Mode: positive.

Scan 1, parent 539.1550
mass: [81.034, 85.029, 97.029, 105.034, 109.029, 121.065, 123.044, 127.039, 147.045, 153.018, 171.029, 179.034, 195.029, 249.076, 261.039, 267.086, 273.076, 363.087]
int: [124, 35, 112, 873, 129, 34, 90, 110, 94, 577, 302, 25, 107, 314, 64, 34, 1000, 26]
ion: ["C5H5O+", null, "C5H5O2+", "C7H5O+", "C6H5O2+", null, "C7H7O2+", "C6H7O3+", "C9H7O2+", "C7H5O4+", "C7H7O5+", null, "C9H7O5+", "C13H13O5+", "C13H9O6+", null, "C15H13O5+", null]
Call: Likely O=C(OCC1OC(Oc2cc(O)c3c(c2)OC(c2ccc(O)cc2)CC3=O)C(O)C(O)C1O)c1ccccc1 or a close isomer (C28H26O11, [M+H]+). Class: Flavonoids. Observed at 7.1 min.
Chance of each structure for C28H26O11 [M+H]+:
- O=C(OCC1OC(Oc2cc(O)c3c(c2)OC(c2ccc(O)cc2)CC3=O)C(O)C(O)C1O)c1ccccc1 0.73
- not listed 0.27

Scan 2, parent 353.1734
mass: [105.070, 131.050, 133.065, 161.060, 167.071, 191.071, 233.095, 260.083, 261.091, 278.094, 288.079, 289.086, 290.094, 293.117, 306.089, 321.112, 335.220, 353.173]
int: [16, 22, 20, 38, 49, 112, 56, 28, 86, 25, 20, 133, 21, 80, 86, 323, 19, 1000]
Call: Reads as calcium adduct ion (CaC14H30N2O4Na+). Observed at 7.1 min.

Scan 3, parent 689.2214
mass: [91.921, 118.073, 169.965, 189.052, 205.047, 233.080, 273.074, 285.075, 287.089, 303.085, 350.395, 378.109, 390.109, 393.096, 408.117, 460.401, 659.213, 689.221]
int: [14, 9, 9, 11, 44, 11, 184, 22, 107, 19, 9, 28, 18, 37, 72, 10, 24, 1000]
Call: Neutral losses: CH2O to 659.213. Observed at 7.1 min.

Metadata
Organism or sample type: Mus musculus
Instrument: Q Exactive
Sample metadata: method: C18 reverse phase, positive ESI, Q Exactive; material: feces; extract: methanol-water (4:1); health: healthy
Title: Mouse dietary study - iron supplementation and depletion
